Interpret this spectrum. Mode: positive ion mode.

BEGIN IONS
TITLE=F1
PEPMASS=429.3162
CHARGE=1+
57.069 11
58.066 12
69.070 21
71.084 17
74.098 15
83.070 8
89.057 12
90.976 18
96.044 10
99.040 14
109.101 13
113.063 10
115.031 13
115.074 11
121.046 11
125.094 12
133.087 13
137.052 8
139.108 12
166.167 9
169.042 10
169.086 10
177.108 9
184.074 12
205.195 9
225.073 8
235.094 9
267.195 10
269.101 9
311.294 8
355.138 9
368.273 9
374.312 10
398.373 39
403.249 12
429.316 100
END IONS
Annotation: Fragments with one fitting formula: 109.101 C8H13+, 71.084 C5H11+, 69.070 C5H9+, 58.066 C3H8N+, 57.069 C4H9+. No confident formula. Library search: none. Observed at 17.5 min.

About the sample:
Source given for the study: Homo sapiens
Acquired on: 6545 Q-TOF LC/MS
Dataset: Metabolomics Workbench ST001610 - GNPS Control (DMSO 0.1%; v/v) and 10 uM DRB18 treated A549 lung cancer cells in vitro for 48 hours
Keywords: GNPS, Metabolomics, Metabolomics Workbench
